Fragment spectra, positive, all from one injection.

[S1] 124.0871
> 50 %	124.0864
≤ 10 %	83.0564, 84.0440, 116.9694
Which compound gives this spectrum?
Tentative composition C6H10N3+. RT 9.3 min.

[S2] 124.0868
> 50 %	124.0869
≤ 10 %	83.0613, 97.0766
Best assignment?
Composition C6H10N3+; not identified further. This scan alone may not settle the call. Confidence 0.98. RT 9.4 min.
Peaks:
- 83.0613 = C4H7N2+
- 97.0766 = C5H9N2+
- 124.0869 = C6H10N3+ (precursor)

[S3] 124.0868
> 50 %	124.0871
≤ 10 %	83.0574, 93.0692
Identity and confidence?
Tentative composition C6H10N3+. This scan alone may not settle the call. RT 9.5 min.

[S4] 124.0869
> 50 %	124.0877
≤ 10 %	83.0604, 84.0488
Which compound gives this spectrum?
Composition C6H10N3+; not identified further. Class: Diazines. This scan alone may not settle the call. Confidence 0.98. RT 9.5 min.
Peaks:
- 83.0604 = C4H7N2+
- 124.0877 = C6H10N3+ (precursor)

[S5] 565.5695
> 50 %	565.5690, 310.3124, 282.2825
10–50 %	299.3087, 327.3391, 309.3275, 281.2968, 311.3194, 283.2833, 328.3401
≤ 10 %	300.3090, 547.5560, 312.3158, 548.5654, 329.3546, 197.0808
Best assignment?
Tentative composition C36H73N2O2+. This spectrum alone may not be enough to confirm it. RT 9.5 min.

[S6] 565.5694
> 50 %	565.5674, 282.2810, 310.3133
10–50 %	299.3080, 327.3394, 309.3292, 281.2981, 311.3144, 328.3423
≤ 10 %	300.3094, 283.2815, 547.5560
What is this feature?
Tentative composition C36H73N2O2+. This spectrum alone may not be enough to confirm it. RT 9.5 min.

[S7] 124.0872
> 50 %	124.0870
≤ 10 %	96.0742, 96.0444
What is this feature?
Composition C6H10N3+; not identified further. This scan alone may not settle the call. RT 9.6 min.

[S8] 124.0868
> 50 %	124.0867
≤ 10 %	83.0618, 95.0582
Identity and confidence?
Composition C6H10N3+; not identified further. This scan alone may not settle the call. RT 9.7 min.

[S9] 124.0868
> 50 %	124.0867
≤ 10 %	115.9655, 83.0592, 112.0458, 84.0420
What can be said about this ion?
Tentative composition C6H10N3+. RT 9.7 min.

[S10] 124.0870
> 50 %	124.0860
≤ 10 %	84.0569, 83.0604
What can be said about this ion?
Composition C6H10N3+; not identified further. This scan alone may not settle the call. RT 9.7 min.

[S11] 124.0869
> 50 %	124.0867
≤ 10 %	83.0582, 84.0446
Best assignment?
Composition C6H10N3+; not identified further. This scan alone may not settle the call. RT 9.8 min.

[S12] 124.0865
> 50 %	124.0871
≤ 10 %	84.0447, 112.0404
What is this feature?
Tentative composition C6H10N3+. This scan alone may not settle the call. RT 9.8 min.

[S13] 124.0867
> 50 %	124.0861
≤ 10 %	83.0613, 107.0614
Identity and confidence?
Composition C6H10N3+; not identified further. This scan alone may not settle the call. Confidence 0.97. RT 9.8 min.
Peaks:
- 83.0613 = C4H7N2+
- 107.0614 = C6H7N2+
- 124.0861 = C6H10N3+ (precursor)

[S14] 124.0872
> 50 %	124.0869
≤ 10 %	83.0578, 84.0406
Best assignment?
Composition C6H10N3+; not identified further. This scan alone may not settle the call. RT 9.8 min.

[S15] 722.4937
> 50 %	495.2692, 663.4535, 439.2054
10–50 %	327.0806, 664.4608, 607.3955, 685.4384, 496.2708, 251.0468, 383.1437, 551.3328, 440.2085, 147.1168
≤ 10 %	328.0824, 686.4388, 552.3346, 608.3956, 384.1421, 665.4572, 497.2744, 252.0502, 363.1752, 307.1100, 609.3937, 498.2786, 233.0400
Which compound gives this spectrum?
Tentative composition C44H69NO5P+. RT 9.9 min.

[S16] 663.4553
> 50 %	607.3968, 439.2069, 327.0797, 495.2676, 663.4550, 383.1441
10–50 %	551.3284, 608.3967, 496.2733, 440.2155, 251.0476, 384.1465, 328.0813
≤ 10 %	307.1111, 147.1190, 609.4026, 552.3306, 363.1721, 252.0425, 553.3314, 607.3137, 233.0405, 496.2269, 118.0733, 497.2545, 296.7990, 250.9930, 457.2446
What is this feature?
Likely Tris(2,4-di-tert-butylphenyl)phosphate, CC(C)(C)c1ccc(OP(=O)(Oc2ccc(C(C)(C)C)cc2C(C)(C)C)Oc2ccc(C(C)(C)C)cc2C(C)(C)C)c(C(C)(C)C)c1 (C42H63O4P, [M+H]+). RT 9.9 min.

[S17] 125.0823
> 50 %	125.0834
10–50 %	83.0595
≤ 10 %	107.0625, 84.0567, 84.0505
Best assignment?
Likely formula C5H8N4 ([M+H]+, ion C5H9N4+). This scan alone may not settle the call. Confidence 0.87. RT 10.0 min.
Chance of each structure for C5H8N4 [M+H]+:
- 5,6-dimethyl-1,2,4-triazin-3-amine, Cc1nnc(N)nc1C (6%)
- 4,6-dimethyl-1,3,5-triazin-2-amine, Cc1nc(C)nc(N)n1 (5%)
- something else (89%)
Peaks:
- 83.0595 = C4H7N2+
- 125.0834 = C5H9N4+ (precursor)

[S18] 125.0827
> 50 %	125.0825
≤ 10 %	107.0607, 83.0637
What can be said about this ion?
Tentative composition C5H9N4+. This scan alone may not settle the call. RT 10.0 min.

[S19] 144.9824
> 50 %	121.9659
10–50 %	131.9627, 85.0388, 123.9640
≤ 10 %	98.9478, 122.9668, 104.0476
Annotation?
Tentative composition C2H7ClO3P+. This scan alone may not settle the call. Some main peaks are unassigned, so the spectrum may be mixed. RT 10.0 min.

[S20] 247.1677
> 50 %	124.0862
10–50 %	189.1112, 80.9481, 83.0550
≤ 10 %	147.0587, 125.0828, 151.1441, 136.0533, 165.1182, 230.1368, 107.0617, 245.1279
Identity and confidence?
Tentative composition C12H19N6+. This scan alone may not settle the call. Confidence 0.86. RT 10.0 min.
Peaks:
- 124.0862 = C6H10N3+
- 125.0828 = C5H9N4+
